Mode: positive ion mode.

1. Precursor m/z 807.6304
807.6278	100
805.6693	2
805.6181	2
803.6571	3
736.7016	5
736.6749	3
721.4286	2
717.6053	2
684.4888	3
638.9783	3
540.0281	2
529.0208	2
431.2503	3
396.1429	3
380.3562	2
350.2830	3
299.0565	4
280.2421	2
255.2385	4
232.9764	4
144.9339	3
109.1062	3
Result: Ion formula probably C46H88NaO9+. This ion alone may not settle the call. Observed at 11.5 min.

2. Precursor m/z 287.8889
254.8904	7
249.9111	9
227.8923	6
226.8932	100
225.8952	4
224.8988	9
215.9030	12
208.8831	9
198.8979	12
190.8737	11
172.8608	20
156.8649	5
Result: Reads as inorganic or metal-containing ion. Observed at 12.6 min.

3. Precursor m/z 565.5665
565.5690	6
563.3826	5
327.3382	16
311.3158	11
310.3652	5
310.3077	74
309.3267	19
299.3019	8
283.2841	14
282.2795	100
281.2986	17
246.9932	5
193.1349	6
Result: [M+H]+ of C36H72N2O2; probably N-[2-(hexadecanoylamino)ethyl]octadecanamide, CCCCCCCCCCCCCCCCCC(=O)NCCNC(=O)CCCCCCCCCCCCCCC or a near isomer. Likely class: Fatty Acyls. Observed at 11.5 min.
Chance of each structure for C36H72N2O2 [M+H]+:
N-[2-(hexadecanoylamino)ethyl]octadecanamide, CCCCCCCCCCCCCCCCCC(=O)NCCNC(=O)CCCCCCCCCCCCCCC 0.73
other 0.27
Peak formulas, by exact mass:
282.2795 C18H36NO+
309.3267 C20H41N2+
310.3077 C20H40NO+
327.3382 C20H43N2O+
565.5690 precursor

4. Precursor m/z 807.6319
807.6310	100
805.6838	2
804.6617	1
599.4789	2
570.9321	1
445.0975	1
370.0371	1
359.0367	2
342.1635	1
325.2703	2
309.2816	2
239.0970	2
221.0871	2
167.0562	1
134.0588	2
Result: Ion formula probably C46H88NaO9+. This ion alone may not settle the call. Observed at 11.5 min.

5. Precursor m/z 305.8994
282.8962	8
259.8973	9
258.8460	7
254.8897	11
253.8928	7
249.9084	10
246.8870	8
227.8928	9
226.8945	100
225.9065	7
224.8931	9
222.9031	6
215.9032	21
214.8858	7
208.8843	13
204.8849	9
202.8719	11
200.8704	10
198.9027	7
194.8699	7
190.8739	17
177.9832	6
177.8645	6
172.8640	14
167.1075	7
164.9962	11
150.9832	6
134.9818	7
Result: Reads as inorganic or metal-containing ion. This scan alone may not settle the call. Observed at 12.5 min.

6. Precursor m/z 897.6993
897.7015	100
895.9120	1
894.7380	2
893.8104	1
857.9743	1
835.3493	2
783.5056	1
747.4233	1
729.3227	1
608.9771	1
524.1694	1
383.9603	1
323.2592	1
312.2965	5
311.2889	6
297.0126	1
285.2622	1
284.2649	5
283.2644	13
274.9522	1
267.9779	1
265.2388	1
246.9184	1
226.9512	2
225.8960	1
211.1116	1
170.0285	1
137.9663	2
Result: The ion is C50H98NaO11+. This ion alone may not settle the call. Observed at 12.1 min.

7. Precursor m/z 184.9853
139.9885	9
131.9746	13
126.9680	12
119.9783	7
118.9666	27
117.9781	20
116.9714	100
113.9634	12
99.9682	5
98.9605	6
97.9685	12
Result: Reads as inorganic or metal-containing ion. Observed at 12.4 min.

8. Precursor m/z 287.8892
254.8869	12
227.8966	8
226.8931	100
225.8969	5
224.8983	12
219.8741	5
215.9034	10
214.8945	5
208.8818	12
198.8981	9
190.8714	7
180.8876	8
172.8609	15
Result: Reads as inorganic or metal-containing ion. Observed at 12.5 min.

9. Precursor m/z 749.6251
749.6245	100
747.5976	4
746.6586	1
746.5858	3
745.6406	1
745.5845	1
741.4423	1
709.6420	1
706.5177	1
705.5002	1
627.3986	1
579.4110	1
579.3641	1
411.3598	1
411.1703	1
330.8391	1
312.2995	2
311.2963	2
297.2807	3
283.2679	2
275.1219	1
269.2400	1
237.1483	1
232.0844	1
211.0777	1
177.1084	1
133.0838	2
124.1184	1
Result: Ion formula probably C44H86NaO7+. This ion alone may not settle the call. Observed at 11.9 min.

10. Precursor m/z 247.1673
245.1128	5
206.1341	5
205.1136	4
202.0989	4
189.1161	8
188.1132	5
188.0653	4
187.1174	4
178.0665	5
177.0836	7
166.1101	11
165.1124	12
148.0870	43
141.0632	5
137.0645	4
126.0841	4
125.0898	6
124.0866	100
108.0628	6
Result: Ion formula probably C12H19N6+. This ion alone may not settle the call. Observed at 12.2 min.
Peak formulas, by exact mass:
124.0866 C6H10N3+
148.0870 C8H10N3+ loss of C4H9N3
165.1124 C8H13N4+ loss of C4H6N2

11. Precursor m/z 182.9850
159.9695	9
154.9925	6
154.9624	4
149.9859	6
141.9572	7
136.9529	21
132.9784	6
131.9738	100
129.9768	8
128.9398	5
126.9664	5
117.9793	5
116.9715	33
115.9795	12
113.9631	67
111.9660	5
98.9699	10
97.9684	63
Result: Reads as inorganic or metal-containing ion. Observed at 12.5 min.

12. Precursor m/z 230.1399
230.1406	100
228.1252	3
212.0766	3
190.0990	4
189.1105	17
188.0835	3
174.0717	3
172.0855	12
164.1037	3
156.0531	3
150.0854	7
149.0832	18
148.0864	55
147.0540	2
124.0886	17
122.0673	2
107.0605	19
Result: Ion formula probably C12H16N5+. This ion alone may not settle the call. Observed at 12.3 min.
Peak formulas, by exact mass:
107.0605 C6H7N2+
148.0864 C8H10N3+ loss of C4H6N2
172.0855 C10H10N3+ loss of C2H6N2
230.1406 precursor

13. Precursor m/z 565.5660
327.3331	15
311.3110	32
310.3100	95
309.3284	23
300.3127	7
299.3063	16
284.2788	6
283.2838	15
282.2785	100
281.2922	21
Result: Ion formula probably C36H73N2O2+. This spectrum alone may not be enough to confirm it. Observed at 11.5 min.
Chance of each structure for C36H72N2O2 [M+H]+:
N-[2-(hexadecanoylamino)ethyl]octadecanamide, CCCCCCCCCCCCCCCCCC(=O)NCCNC(=O)CCCCCCCCCCCCCCC 0.11
CCCCCCCCCCCCCCCC(=O)NCCN(CC)C(=O)CCCCCCCCCCCCCCC (in silico) 0.05
other 0.84
Peak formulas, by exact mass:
281.2922 C18H37N2+
282.2785 C18H36NO+
299.3063 C18H39N2O+
310.3100 C20H40NO+

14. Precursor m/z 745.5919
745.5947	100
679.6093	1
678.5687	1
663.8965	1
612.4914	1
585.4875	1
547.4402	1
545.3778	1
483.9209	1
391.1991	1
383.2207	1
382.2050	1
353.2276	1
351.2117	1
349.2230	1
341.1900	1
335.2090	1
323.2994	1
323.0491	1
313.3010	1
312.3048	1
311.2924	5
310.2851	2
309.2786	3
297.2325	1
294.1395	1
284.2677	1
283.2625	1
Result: Ranked ion formulas (unconfirmed): C41H81N2O9+ (score 0.14, explains 86%). Observed at 11.6 min.

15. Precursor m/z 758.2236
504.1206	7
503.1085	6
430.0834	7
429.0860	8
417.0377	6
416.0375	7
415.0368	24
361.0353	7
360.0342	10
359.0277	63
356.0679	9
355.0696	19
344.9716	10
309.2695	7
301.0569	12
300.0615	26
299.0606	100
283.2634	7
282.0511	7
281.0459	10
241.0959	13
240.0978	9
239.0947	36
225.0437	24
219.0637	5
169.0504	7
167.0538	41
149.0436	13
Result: Reads as siloxane background ion. Observed at 11.7 min.

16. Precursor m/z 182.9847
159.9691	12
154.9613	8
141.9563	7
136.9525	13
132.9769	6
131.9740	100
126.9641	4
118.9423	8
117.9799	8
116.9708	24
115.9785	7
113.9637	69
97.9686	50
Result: Reads as inorganic or metal-containing ion. Observed at 12.6 min.

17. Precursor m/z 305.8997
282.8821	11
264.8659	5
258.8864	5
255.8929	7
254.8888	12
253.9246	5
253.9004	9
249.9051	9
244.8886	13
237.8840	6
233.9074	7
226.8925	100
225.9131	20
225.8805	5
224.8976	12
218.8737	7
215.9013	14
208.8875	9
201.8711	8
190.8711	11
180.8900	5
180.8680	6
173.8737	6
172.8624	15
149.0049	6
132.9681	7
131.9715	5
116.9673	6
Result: Reads as inorganic or metal-containing ion. This scan alone may not settle the call. Observed at 12.5 min.

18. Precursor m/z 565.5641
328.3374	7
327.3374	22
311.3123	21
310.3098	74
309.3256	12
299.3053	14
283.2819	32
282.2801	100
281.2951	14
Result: [M+H]+ of C36H72N2O2; probably N-[2-(hexadecanoylamino)ethyl]octadecanamide, CCCCCCCCCCCCCCCCCC(=O)NCCNC(=O)CCCCCCCCCCCCCCC or a near isomer. Observed at 11.5 min.
Chance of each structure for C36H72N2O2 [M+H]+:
N-[2-(hexadecanoylamino)ethyl]octadecanamide, CCCCCCCCCCCCCCCCCC(=O)NCCNC(=O)CCCCCCCCCCCCCCC 0.72
other 0.28
Peak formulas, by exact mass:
281.2951 C18H37N2+
282.2801 C18H36NO+
299.3053 C18H39N2O+
309.3256 C20H41N2+
310.3098 C20H40NO+
327.3374 C20H43N2O+

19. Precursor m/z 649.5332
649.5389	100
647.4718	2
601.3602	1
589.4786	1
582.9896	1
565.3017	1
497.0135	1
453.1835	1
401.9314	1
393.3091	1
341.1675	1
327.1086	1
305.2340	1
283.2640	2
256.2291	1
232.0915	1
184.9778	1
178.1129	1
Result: Ion formula probably C38H74NaO6+. This ion alone may not settle the call. Observed at 11.7 min.

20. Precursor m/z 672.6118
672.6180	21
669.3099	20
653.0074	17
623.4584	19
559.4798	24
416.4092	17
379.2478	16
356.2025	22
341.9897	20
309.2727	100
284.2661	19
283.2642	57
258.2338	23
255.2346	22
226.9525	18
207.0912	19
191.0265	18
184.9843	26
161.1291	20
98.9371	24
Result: Ion formula probably C40H82NO6+. This scan alone may not settle the call. Much of the strong signal is not assigned to this ion. Observed at 11.8 min.

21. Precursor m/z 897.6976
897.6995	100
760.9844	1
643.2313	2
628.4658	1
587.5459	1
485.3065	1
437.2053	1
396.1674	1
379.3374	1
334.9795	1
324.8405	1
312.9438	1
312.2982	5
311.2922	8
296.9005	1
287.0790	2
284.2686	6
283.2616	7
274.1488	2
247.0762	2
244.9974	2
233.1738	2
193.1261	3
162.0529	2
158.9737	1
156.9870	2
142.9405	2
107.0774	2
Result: The ion is C50H98NaO11+. This ion alone may not settle the call. Observed at 12.1 min.

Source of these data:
Organism: Actinomycetes
Study design: Actinomycete strains were extracted with different solvents and profiled by LC-MS/MS to mine peptides and other novel compounds. The design compares extracts of several strains and extraction fractions.
Dataset: T ISH SEVEN STRAIN MODELLING
